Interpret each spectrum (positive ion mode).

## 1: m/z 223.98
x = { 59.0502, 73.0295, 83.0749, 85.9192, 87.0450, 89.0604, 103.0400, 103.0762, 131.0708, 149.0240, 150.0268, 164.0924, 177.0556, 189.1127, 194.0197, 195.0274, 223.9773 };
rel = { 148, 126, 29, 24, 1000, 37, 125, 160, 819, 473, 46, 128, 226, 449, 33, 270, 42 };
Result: Formula: undetermined. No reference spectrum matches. Elutes at 173 s.

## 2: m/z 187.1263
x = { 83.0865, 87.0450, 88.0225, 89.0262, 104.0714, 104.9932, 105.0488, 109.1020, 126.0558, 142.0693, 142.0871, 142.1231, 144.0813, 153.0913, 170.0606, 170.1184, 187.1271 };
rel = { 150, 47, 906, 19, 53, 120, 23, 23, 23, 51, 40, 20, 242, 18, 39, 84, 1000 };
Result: Fragments with one fitting formula: 83.0865 C6H11+. Formula: undetermined. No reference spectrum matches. Elutes at 175 s.

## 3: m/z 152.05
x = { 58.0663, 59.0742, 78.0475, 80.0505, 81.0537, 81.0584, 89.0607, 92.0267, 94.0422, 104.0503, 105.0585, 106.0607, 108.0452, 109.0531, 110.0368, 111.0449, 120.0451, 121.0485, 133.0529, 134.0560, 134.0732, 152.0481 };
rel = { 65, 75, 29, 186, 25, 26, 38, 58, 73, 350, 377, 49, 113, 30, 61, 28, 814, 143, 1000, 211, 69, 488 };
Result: Formula: undetermined. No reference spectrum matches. Elutes at 177 s.

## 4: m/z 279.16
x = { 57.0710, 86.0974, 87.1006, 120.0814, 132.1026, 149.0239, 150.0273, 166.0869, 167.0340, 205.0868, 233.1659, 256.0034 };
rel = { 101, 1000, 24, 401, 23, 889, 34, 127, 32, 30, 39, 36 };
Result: Fragments with one fitting formula: 120.0814 C8H10N+, 86.0974 C5H12N+. Formula: undetermined. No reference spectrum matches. Elutes at 168 s.

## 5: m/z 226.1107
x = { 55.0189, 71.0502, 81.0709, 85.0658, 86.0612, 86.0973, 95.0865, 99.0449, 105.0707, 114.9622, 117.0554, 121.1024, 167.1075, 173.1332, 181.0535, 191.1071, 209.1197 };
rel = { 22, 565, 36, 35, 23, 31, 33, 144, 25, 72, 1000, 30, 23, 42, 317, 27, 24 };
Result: Formula: undetermined. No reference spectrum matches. Elutes at 169 s.

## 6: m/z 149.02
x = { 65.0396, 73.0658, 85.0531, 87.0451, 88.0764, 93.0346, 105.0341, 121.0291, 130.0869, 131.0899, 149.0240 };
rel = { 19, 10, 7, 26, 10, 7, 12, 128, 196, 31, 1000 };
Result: Fragments with one fitting formula: 65.0396 C5H5+. Formula: undetermined. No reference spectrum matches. Elutes at 176 s.

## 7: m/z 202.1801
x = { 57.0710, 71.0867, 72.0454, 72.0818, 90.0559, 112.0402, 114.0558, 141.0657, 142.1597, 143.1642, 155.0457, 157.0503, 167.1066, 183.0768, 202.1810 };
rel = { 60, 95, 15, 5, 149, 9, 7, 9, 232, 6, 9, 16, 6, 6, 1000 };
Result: Fragments with one fitting formula: 142.1597 C9H20N+, 90.0559 C3H8NO2+, 72.0454 C3H6NO+. Formula: undetermined. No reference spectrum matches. Elutes at 182 s.

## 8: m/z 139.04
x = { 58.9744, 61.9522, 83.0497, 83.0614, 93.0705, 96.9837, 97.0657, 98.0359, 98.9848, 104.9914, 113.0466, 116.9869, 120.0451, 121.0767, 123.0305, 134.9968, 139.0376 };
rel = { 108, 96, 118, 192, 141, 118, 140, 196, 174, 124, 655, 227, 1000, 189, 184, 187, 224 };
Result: Fragments with one fitting formula: 83.0497 C5H7O+. Formula: undetermined. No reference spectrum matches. Elutes at 169 s.

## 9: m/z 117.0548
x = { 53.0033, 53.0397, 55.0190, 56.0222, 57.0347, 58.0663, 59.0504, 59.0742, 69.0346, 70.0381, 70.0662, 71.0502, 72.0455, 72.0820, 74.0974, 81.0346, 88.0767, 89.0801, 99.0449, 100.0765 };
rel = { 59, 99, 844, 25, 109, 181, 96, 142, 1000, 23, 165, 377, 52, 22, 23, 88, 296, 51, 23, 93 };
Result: Fragments with one fitting formula: 72.0455 C3H6NO+, 71.0502 C4H7O+, 69.0346 C4H5O+. Formula: undetermined. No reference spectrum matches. Elutes at 174 s.

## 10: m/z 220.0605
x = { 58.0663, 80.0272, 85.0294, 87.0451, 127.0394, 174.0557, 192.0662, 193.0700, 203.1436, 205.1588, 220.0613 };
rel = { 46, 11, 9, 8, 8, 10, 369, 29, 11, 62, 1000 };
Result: Formula: undetermined. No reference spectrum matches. Elutes at 170 s.

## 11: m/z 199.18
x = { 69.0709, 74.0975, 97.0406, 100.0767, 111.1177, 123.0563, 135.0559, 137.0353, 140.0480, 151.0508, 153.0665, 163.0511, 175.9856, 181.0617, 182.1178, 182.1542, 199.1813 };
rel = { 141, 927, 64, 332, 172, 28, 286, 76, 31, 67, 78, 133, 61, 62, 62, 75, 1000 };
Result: Fragments with one fitting formula: 111.1177 C8H15+, 100.0767 C5H10NO+, 74.0975 C4H12N+, 69.0709 C5H9+. Formula: undetermined. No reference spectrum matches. Elutes at 181 s.

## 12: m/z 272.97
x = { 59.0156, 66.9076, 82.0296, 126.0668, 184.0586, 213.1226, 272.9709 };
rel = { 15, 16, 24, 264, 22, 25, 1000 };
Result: Formula: undetermined. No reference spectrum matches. Elutes at 177 s.

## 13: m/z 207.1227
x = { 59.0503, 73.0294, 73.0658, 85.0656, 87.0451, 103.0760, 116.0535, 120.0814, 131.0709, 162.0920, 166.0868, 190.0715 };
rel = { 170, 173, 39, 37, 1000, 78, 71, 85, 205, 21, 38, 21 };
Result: Fragments with one fitting formula: 131.0709 C6H11O3+, 120.0814 C8H10N+, 103.0760 C5H11O2+, 87.0451 C4H7O2+, 73.0294 C3H5O2+. Formula: undetermined. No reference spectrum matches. Elutes at 170 s.

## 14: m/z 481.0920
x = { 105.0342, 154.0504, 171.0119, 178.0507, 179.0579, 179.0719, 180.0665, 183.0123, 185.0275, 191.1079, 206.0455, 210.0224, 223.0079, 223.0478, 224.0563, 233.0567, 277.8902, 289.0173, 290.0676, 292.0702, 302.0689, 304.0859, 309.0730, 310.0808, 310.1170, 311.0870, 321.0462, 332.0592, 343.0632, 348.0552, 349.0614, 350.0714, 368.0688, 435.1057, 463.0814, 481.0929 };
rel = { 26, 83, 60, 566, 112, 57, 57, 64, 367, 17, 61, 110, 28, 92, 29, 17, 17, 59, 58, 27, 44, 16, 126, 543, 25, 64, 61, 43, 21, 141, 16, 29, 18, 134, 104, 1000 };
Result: Formula: undetermined. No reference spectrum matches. Elutes at 179 s.

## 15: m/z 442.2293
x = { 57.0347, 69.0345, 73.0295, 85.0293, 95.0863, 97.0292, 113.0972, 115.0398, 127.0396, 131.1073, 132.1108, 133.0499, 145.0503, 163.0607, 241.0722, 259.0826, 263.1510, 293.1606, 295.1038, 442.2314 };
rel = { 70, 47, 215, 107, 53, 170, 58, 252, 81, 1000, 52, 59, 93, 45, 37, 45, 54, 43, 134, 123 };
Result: Fragments with one fitting formula: 131.1073 C7H15O2+, 127.0396 C6H7O3+, 115.0398 C5H7O3+, 113.0972 C7H13O+, 97.0292 C5H5O2+, 95.0863 C7H11+, 85.0293 C4H5O2+, 73.0295 C3H5O2+. Formula: undetermined. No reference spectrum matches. Elutes at 179 s.

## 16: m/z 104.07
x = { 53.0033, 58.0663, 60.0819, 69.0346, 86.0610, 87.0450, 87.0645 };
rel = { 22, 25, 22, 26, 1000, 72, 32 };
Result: Fragments with one fitting formula: 87.0450 C4H7O2+, 86.0610 C4H8NO+. Formula: undetermined. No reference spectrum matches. Elutes at 166 s.

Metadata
Species: Avena barbata
Acquired on: Q Exactive
Preparation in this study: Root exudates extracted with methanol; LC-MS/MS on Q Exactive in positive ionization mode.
Study design: Root exudates of hydroponically grown wild oat (Avena barbata) were profiled at four developmental stages. The design compares exudate metabolite profiles across growth time (3, 6, 9, 12 weeks) with four replicates each.
Time: 9 weeks
Method: positive mode, MS/MS, Q Exactive
Setting: hydroponic culture
Extract: methanol
Material: root exudate
Title: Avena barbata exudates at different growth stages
